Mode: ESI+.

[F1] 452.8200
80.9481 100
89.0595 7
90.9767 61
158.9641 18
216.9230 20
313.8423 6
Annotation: Reads as inorganic or metal-containing ion. tR 479 s.

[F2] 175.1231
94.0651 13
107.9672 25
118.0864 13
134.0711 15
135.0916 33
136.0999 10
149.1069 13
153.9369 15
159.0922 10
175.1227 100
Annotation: Ion formula probably C11H15N2+. tR 481 s.

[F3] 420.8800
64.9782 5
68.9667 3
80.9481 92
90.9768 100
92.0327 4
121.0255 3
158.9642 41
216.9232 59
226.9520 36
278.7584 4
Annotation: Reads as inorganic or metal-containing ion. tR 476 s.

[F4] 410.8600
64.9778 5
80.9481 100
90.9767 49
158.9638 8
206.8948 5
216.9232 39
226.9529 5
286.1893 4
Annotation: Reads as inorganic or metal-containing ion. tR 480 s.

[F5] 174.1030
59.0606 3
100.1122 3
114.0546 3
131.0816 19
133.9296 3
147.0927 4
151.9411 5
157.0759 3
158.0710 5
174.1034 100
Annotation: Ion formula probably C10H12N3+. tR 485 s.

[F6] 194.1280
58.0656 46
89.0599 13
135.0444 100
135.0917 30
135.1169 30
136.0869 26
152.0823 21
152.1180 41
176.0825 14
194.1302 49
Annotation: Ion C10H16N3O+, likely [M+H]+ of C10H15N3O; structure open. A better scan would help confirm this. tR 481 s.
Fragment ions: 58.0656 C3H8N+; 135.0917 C8H11N2+ (C2H5NO lost); 136.0869 C7H10N3+ (C3H6O lost); 152.0823 C7H10N3O+ (C3H6 lost); 152.1180 C8H14N3+ (C2H2O lost); 194.1302 C10H16N3O+ (precursor)

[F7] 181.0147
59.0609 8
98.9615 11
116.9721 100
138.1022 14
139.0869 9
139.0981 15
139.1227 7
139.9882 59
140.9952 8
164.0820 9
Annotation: Likely nickel adduct ion: NiC6H9N3+. tR 476 s.

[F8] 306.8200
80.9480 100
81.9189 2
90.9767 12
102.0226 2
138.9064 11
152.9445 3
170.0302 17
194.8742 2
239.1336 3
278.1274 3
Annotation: Reads as inorganic or metal-containing ion. tR 482 s.

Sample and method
Source given for the study: environmental samples
Mass spectrometer: Q Exactive
Preparation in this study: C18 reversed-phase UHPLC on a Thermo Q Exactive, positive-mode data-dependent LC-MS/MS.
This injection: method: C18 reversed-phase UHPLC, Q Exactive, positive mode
Title: EMP 500 Metabolomics
